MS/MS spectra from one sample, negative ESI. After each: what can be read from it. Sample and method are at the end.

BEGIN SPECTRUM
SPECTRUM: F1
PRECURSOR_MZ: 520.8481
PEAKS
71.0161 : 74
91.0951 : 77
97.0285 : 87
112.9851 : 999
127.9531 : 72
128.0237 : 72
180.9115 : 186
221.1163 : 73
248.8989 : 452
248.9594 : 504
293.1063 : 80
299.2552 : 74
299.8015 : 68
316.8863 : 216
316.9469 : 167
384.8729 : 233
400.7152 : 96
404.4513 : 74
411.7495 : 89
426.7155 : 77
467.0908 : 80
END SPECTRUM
Likely inorganic or metal-containing ion. Estimated probability 0.80. The spectrum may be mixed. Retention time: 5.5 min. Energy setting: 35.

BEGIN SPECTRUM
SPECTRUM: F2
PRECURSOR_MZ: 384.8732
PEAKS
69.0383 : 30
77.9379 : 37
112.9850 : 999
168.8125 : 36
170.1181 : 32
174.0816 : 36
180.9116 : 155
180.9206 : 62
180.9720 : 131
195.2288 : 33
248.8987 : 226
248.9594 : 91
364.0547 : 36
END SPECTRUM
Likely inorganic or metal-containing ion. Estimated probability 0.80. The spectrum may be mixed. Retention time: 5.5 min. Energy setting: 35.

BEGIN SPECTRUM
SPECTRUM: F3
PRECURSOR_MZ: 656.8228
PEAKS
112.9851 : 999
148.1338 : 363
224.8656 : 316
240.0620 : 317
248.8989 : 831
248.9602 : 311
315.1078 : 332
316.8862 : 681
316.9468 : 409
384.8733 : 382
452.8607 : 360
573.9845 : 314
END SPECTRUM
Likely inorganic or metal-containing ion. Estimated probability 0.80. Retention time: 5.6 min. Energy setting: 35.

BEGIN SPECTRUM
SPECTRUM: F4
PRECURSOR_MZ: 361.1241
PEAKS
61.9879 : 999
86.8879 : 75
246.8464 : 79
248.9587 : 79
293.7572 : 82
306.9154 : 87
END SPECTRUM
Candidate ion formulas, none certain: C14H21N2O9- (score 0.19, explains 41%). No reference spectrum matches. Retention time: 5.5 min. Energy setting: 35.

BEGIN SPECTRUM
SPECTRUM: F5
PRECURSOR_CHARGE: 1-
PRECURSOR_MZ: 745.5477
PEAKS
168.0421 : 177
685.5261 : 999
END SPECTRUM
Probably PE-Cer 36:2;O2, C38H75N2O6P, as [M+CH3COO]-. Estimated probability 0.72. Retention time: 5.5 min. Energy setting: 35.
Peak assignments: 168.0421 = C4H11NO4P- | 685.5261 = C38H74N2O6P-

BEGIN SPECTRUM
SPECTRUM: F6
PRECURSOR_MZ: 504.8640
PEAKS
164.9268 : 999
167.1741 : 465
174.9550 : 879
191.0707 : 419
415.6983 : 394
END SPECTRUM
Likely inorganic or metal-containing ion. Estimated probability 0.65. Retention time: 5.6 min. Energy setting: 35.

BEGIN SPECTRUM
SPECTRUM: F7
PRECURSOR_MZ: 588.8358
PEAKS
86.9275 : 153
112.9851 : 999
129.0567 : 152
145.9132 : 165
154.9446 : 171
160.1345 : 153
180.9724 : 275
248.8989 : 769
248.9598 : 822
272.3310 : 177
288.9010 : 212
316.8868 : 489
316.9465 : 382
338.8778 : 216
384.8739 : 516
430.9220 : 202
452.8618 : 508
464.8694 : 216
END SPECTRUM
Likely inorganic or metal-containing ion. Estimated probability 0.80. The spectrum may be mixed. Retention time: 5.6 min. Energy setting: 35.

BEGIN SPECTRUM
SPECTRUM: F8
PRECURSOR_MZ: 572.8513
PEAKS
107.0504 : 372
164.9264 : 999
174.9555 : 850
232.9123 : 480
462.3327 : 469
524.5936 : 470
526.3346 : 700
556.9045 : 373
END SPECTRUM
Likely inorganic or metal-containing ion. Estimated probability 0.65. Retention time: 5.6 min. Energy setting: 35.

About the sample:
Species: Homo sapiens
Instrument: Obitrap ID-X Tribrid
Time: 790 days post-mortem
Method: HILIC, negative ESI, metabolomics
Clinical group: deceased body donor
Material: tibial bone
Decomposition stage: Skeletonised
Project: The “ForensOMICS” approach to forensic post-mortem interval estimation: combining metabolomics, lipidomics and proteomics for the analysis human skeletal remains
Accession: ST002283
